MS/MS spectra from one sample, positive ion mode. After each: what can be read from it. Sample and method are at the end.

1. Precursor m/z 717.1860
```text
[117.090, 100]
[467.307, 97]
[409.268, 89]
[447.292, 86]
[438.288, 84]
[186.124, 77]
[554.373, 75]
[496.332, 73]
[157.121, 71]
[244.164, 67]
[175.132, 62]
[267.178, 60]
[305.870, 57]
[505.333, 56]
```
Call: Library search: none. Formula: undetermined. Small ions: 117.090 C6H13O2+. RT 10.9 min.

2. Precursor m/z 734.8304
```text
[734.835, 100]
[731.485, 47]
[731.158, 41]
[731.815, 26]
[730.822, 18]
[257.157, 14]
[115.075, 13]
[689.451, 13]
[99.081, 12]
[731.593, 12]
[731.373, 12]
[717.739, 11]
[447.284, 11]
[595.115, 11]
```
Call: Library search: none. Formula: undetermined. Small ions: 115.075 C6H11O2+, 99.081 C6H11O+. RT 10.9 min.

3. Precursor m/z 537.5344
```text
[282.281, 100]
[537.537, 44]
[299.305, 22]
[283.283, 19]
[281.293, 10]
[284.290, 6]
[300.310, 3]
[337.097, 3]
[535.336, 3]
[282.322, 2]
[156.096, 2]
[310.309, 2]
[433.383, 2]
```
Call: The ion is C34H69N2O2+. A better scan would help confirm this. RT 10.4 min.

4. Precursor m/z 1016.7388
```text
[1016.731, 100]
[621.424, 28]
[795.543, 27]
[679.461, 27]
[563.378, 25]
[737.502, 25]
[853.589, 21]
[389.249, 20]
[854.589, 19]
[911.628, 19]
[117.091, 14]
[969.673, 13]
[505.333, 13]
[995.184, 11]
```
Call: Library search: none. Formula: undetermined. Small ions: 117.091 C6H13O2+. RT 10.3 min.

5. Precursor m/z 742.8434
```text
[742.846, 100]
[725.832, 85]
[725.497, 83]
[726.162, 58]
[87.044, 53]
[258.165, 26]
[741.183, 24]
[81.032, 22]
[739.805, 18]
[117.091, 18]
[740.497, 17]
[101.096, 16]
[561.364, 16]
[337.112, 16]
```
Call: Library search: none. Formula: undetermined. Small ions: 101.096 C6H13O+, 87.044 C4H7O2+. RT 11.0 min.

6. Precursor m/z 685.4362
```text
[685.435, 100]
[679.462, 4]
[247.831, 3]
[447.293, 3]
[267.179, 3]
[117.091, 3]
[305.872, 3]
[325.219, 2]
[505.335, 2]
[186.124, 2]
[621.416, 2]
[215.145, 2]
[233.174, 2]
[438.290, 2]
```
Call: Tentative composition C42H63NaO4P+. This ion alone may not settle the call. RT 10.3 min.

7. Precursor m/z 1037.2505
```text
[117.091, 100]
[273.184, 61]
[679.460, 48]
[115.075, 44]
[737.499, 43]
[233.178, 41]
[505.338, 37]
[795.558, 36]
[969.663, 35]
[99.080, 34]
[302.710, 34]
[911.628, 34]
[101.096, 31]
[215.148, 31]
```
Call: Tentative composition C56H45O20+. Some main peaks are unassigned, so the spectrum may be mixed. RT 10.6 min.

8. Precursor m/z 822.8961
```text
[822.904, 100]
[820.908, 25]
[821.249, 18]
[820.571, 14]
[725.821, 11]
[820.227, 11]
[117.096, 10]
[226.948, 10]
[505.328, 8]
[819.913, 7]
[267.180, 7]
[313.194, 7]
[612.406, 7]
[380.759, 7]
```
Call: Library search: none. Formula: undetermined. RT 10.9 min.

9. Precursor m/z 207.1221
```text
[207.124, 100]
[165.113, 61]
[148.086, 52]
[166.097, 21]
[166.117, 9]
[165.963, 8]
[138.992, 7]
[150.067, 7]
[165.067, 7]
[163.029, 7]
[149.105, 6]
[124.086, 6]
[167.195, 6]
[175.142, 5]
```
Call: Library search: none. Formula: undetermined. Small ions: 166.097 C8H12N3O+, 165.113 C8H13N4+, 148.086 C8H10N3+, 124.086 C6H10N3+. RT 10.7 min.

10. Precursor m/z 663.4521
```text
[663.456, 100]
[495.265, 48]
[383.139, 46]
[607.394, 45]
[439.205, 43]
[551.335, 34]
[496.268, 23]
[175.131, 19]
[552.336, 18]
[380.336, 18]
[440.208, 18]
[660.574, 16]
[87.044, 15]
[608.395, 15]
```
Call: Likely Tris(2,4-di-tert-butylphenyl)phosphate, CC(C)(C)c1ccc(OP(=O)(Oc2ccc(C(C)(C)C)cc2C(C)(C)C)Oc2ccc(C(C)(C)C)cc2C(C)(C)C)c(C(C)(C)C)c1 (C42H63O4P, [M+H]+). RT 10.3 min.

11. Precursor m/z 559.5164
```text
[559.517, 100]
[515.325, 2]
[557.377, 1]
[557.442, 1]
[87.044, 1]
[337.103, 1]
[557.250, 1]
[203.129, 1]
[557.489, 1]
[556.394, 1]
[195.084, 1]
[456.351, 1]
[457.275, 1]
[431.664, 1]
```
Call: Tentative composition C34H68N2NaO2+. This ion alone may not settle the call. RT 10.4 min.

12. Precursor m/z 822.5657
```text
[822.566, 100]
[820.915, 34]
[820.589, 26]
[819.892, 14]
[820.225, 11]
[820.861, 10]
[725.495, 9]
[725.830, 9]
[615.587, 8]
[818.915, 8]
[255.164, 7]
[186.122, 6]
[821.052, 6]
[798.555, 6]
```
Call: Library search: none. Formula: undetermined. RT 10.9 min.

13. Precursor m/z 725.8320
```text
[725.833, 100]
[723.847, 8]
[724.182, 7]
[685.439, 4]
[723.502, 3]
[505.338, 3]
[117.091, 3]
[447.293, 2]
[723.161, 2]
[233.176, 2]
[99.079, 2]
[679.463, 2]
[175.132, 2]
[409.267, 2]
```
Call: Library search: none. Formula: undetermined. Small ions: 117.091 C6H13O2+. RT 10.8 min.

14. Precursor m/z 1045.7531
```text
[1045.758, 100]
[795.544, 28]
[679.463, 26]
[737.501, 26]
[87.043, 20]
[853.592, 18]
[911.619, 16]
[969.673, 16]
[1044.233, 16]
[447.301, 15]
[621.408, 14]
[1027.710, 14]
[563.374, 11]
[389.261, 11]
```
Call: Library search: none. Formula: undetermined. RT 10.6 min.

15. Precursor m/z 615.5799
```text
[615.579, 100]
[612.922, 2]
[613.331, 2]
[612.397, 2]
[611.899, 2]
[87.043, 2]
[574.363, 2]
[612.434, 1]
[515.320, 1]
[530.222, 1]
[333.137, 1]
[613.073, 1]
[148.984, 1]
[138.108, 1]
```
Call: Tentative composition C38H76N2NaO2+. This ion alone may not settle the call. RT 10.8 min.

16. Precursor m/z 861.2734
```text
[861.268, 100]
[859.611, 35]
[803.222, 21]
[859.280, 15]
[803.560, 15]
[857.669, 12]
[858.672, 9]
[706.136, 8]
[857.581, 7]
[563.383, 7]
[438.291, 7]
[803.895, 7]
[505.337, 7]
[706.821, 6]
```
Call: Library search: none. Formula: undetermined. RT 10.6 min.

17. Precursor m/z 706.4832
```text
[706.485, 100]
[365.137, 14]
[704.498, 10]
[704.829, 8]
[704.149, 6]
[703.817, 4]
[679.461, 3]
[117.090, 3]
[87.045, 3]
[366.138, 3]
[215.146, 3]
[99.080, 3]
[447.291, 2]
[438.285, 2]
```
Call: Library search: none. Formula: undetermined. Small ions: 117.090 C6H13O2+, 99.080 C6H11O+. RT 10.5 min.

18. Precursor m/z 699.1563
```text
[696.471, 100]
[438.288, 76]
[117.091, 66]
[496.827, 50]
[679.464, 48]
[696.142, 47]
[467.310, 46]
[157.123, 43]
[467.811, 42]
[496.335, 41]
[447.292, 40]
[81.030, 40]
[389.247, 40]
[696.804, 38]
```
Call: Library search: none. Formula: undetermined. Small ions: 117.091 C6H13O2+. RT 10.5 min.

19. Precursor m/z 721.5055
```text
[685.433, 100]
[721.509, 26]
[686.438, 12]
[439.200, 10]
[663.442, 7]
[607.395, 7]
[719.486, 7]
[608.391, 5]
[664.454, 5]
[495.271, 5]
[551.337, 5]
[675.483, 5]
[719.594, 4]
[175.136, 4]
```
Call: Tentative composition C44H70N2O4P+. This ion alone may not settle the call. Some main peaks are unassigned, so the spectrum may be mixed. RT 10.2 min.

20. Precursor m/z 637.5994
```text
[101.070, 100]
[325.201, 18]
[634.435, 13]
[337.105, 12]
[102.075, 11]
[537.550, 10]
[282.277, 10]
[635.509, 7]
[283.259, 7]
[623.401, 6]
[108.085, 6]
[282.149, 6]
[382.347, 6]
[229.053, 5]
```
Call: Reads as inorganic or metal-containing ion. A better scan would help confirm this. Estimated probability 0.78. RT 10.5 min.

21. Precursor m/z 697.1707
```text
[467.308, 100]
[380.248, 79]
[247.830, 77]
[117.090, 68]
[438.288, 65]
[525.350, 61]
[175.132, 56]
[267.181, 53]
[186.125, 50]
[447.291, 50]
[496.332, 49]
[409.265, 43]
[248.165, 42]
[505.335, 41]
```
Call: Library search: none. Formula: undetermined. RT 10.6 min.

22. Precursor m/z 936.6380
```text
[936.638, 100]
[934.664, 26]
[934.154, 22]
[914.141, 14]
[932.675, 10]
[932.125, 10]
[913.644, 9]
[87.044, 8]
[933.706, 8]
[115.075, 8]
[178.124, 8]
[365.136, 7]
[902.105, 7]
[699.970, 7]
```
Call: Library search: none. Formula: undetermined. Small ions: 115.075 C6H11O2+, 87.044 C4H7O2+. RT 10.4 min.

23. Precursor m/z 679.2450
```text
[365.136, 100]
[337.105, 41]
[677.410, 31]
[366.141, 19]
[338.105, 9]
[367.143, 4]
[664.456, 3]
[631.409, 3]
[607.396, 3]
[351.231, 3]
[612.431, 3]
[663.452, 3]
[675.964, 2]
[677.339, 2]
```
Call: Tentative composition C35H35N8O5S+. A better scan would help confirm this. Estimated probability 0.73. RT 10.7 min.
Chance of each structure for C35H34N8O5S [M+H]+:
- 0.13 [C-]#[N+]C(=Cc1cc2c(s1)-c1ccc(N(C)CCOC(=O)NCc3ccc(COc4nc(N)nc5nc[nH]c45)cc3)cc1C2(C)C)C(=O)OC
- 0.06 COC(=O)C(C#N)=Cc1cc2c(s1)-c1ccc(N(C)CCOC(=O)NCc3ccc(COc4nc(N)nc5nc[nH]c45)cc3)cc1C2(C)C
- 0.81 not listed

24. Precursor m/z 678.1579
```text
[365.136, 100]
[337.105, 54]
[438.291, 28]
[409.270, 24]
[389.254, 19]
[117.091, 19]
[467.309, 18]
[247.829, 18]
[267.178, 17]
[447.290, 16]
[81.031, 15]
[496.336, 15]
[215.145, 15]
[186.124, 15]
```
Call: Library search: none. Formula: undetermined. Small ions: 117.091 C6H13O2+. RT 10.3 min.

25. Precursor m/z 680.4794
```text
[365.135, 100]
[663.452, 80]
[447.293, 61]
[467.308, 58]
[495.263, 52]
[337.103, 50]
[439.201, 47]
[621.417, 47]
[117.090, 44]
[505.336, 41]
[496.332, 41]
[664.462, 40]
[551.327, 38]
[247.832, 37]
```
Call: Tentative composition C42H67NO4P+. A better scan would help confirm this. RT 10.3 min.

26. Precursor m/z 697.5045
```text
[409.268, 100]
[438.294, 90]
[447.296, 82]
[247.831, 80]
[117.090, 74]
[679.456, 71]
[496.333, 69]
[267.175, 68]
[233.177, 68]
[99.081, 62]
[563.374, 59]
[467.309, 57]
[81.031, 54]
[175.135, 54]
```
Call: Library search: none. Formula: undetermined. Small ions: 99.081 C6H11O+. RT 10.5 min.

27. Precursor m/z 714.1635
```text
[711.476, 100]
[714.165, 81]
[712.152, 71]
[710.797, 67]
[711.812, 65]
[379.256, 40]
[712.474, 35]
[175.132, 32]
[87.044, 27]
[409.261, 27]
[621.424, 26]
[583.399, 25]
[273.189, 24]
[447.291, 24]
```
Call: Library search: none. Formula: undetermined. Small ions: 87.044 C4H7O2+. RT 10.7 min.

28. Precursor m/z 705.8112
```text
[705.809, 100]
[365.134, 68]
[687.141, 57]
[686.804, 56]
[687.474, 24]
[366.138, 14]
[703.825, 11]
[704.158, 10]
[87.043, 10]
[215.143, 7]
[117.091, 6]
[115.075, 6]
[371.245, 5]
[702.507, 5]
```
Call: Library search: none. Formula: undetermined. Small ions: 117.091 C6H13O2+, 115.075 C6H11O2+. RT 10.4 min.

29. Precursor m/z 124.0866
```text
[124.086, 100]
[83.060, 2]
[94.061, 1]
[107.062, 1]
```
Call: The ion is C6H10N3+. RT 11.0 min.

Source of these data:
Sample origin: Homo sapiens
Mass spectrometer: maXis
Material: feces
Data set: Danone fermentation study
